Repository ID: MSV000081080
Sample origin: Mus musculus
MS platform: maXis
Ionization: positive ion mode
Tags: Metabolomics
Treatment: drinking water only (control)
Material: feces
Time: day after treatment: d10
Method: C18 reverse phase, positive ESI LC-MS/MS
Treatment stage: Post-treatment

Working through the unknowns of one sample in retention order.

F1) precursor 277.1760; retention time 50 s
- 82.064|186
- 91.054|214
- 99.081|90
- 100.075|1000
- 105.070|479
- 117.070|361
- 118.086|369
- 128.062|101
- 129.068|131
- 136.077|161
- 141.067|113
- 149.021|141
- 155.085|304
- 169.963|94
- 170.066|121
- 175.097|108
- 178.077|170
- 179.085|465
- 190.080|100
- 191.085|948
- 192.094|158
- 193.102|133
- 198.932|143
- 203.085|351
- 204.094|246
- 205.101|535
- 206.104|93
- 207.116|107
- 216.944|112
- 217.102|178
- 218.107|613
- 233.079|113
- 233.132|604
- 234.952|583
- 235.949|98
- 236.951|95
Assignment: By mass alone: 118.086 C5H12NO2+.

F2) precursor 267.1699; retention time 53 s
- 84.083|31
- 90.062|37
- 98.976|31
- 115.057|40
- 116.935|32
- 117.059|35
- 120.059|42
- 122.034|69
- 123.038|58
- 125.050|37
- 134.023|44 [C7H4NO2+]
- 135.090|32
- 137.059|1000 [C8H9O2+]
- 138.063|79
- 139.070|31
- 144.088|47
- 150.066|38
- 151.085|45 [C8H11N2O+]
- 164.044|48
- 164.069|32
- 168.139|31
- 169.080|37
- 172.058|31
- 178.087|31
- 179.069|102 [C10H11O3+ (loss of C4H12N2)]
- 188.059|30
- 194.098|31
- 198.072|31
- 203.948|32
- 216.991|34
- 225.008|31
- 226.134|36
- 243.002|34
- 250.145|117 [C14H20NO3+ (loss of NH3)]
- 251.145|85
- 267.172|50 [C14H23N2O3+ precursor]
Assignment: Ion formula probably C14H23N2O3+.
Possible structures for C14H22N2O3 [M+H]+ (probability): COc1cc(CCC(=O)NCCCCN)ccc1O (15%) | COc1ccc(CN2CCN(CCO)CC2)cc1O (3%) | something else (82%)

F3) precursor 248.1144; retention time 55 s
- 54.940|66
- 96.070|129
- 105.917|71
- 110.061|58 [C6H8NO+]
- 110.100|62
- 117.059|55
- 118.066|69 [C8H8N+]
- 120.059|63
- 130.034|74
- 130.065|112 [C9H8N+]
- 131.062|130
- 132.080|73 [C9H10N+]
- 132.110|57
- 133.026|57
- 134.065|78
- 158.061|148
- 159.016|57
- 175.971|58
- 186.074|72
- 187.083|82
- 189.099|133
- 190.106|76
- 200.946|62
- 201.991|62
- 202.072|582 [C9H8N5O+ (loss of C2H6O)]
- 203.078|230
- 208.068|64
- 211.055|57
- 214.073|379 [C10H8N5O+ (loss of CH6O)]
- 215.081|1000
- 216.085|418
- 217.096|675
- 218.104|176 [C10H12N5O+ (loss of CH2O)]
- 230.103|687 [C11H12N5O+ (loss of H2O)]
- 231.104|144
- 248.114|689 [C11H14N5O2+ precursor]
Assignment: Ion formula probably C11H14N5O2+. A better scan would help confirm this.

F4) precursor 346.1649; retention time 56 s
- 91.058|81
- 100.094|87
- 121.066|95 [C8H9O+]
- 123.048|80
- 126.024|84
- 126.135|88
- 132.046|123
- 136.076|206 [C8H10NO+]
- 155.045|80
- 159.094|82
- 168.074|84
- 184.078|188
- 185.087|268
- 186.091|432 [C12H12NO+]
- 188.035|92 [C10H6NO3+]
- 198.999|81
- 207.020|85
- 219.063|88 [C12H11O4+]
- 220.080|87
- 231.073|145
- 240.964|86
- 242.087|85
- 246.112|145 [C14H16NO3+]
- 254.120|103
- 257.102|128
- 257.986|88
- 267.111|124
- 284.127|638 [C17H18NO3+ (loss of C2H6O2)]
- 285.096|166
- 285.136|1000
- 286.139|194
- 296.766|87
- 303.104|127
- 318.091|84
- 340.141|82
- 346.162|709 [C19H24NO5+ precursor]
Assignment: Ion formula probably C19H24NO5+.

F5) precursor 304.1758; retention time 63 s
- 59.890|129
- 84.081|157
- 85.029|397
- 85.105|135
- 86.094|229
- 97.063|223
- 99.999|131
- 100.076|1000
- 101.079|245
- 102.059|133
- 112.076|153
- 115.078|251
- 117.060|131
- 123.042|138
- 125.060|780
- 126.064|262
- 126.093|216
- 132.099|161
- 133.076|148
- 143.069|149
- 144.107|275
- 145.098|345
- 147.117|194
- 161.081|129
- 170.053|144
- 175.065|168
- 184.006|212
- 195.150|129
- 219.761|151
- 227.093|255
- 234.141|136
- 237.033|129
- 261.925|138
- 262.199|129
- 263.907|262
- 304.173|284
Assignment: Ion formula probably C15H22N5O2+. The call may need more than this one scan. Much of the strong signal is not assigned to this ion.

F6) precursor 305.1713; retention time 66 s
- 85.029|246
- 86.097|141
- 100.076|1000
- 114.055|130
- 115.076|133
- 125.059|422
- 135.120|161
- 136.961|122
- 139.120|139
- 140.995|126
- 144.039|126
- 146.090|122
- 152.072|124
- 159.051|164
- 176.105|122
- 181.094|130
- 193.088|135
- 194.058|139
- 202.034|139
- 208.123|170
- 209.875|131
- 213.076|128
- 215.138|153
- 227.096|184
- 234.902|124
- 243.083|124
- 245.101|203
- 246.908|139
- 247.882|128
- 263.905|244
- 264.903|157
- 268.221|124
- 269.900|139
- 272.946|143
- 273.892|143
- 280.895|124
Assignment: Ion formula probably C13H25N2O6+. A better scan would help confirm this.

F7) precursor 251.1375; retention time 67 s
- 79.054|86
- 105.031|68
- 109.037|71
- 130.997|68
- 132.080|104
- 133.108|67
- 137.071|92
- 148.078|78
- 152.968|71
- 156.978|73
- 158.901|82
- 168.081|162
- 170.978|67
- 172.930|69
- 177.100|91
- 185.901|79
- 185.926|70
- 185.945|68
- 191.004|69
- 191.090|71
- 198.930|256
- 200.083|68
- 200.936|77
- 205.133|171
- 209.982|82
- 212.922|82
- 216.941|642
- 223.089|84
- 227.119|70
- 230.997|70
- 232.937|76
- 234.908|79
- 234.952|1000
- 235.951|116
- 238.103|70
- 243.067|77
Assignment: Ion formula probably C11H20N2NaO3+. Another ion of the same compound would help confirm this. Much of the strong signal is not assigned to this ion.

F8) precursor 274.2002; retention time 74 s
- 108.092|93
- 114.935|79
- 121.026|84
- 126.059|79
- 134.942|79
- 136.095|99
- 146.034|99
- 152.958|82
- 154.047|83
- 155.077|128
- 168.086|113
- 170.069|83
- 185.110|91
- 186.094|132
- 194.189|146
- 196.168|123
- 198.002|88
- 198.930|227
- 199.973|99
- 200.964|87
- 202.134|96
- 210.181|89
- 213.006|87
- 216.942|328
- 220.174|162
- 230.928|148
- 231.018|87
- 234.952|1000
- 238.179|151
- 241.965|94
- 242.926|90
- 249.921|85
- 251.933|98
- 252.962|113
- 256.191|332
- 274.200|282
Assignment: Ion formula probably C14H28NO4+. A better scan would help confirm this. Much of the strong signal is not assigned to this ion.

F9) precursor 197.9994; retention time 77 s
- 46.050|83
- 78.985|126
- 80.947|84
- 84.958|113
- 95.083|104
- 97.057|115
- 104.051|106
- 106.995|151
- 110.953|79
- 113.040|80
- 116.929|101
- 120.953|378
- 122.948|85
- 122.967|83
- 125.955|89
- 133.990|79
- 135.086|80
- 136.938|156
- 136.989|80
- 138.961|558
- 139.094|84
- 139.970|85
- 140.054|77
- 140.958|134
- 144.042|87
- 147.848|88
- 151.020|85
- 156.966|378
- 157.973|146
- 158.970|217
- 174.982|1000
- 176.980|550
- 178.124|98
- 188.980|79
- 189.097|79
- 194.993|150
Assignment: Likely inorganic or metal-containing ion. A better scan would help confirm this.

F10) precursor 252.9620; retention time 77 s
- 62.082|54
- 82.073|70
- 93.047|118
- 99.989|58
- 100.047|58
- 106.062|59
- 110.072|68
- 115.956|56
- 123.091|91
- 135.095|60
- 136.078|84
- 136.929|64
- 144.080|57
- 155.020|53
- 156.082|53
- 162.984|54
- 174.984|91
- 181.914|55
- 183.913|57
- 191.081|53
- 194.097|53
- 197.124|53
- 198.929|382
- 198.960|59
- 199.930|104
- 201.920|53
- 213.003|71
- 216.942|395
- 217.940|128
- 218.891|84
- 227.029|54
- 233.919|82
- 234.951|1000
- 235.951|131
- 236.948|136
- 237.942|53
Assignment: Likely inorganic or metal-containing ion. A better scan would help confirm this.

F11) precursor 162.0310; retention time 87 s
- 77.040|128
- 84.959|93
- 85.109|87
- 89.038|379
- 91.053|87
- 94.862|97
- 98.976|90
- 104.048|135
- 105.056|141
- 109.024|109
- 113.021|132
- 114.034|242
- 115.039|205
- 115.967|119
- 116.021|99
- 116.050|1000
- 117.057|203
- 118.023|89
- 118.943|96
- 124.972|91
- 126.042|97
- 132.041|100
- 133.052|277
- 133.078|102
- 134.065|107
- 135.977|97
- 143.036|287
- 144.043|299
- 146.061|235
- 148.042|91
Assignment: By mass alone: 89.038 C7H5+.

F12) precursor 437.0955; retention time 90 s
- 102.055|22
- 110.077|25
- 162.054|136
- 163.060|38
- 195.111|21
- 208.062|78
- 218.012|26
- 230.043|1000
- 230.081|48 [C13H12NO3+]
- 231.046|151
- 232.046|22
- 238.036|40
- 242.036|30
- 246.006|45
- 247.011|25
- 263.023|22
- 264.020|47
- 282.030|49
- 301.055|22
- 331.942|22
- 358.125|20
Assignment: Ion formula probably C20H18N2NaO8+.

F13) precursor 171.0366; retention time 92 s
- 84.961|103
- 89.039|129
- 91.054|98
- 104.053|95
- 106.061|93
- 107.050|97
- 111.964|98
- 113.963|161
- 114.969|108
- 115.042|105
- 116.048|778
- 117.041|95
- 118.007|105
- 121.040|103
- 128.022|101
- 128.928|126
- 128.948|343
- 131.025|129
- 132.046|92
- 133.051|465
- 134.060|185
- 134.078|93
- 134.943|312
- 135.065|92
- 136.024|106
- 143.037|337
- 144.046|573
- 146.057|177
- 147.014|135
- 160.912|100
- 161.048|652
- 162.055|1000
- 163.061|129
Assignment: By mass alone: 107.050 C7H7O+.

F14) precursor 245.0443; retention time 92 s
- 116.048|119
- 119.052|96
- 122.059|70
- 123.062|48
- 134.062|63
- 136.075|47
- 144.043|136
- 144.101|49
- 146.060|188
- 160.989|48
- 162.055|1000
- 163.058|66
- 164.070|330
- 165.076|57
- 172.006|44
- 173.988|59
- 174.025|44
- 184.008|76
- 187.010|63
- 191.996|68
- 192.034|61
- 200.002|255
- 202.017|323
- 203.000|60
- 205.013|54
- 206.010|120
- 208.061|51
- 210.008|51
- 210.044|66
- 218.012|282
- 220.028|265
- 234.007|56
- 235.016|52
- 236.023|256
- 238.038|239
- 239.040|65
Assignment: Probably not a sample metabolite as such: calcium adduct ion, CaC7H13N2O5+.

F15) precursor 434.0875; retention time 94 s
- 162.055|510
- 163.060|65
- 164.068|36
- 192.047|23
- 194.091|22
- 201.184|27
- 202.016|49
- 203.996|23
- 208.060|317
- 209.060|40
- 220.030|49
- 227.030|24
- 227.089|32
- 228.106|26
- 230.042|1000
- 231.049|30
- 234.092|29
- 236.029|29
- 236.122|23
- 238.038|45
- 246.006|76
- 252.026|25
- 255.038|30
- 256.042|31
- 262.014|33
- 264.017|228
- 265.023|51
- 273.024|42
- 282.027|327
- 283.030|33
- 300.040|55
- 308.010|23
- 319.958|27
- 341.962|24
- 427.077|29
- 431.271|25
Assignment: Formula candidates: C15H20N3O10S+, score 0.25.

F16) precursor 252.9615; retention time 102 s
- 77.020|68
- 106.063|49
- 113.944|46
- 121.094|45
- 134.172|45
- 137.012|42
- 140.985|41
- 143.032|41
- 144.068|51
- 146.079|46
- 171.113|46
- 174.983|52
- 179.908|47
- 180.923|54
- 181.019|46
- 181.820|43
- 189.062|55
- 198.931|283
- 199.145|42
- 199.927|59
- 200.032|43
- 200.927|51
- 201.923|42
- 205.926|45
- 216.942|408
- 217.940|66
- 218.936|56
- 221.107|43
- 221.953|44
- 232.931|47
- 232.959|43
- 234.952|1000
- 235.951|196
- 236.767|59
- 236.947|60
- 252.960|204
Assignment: Likely inorganic or metal-containing ion.
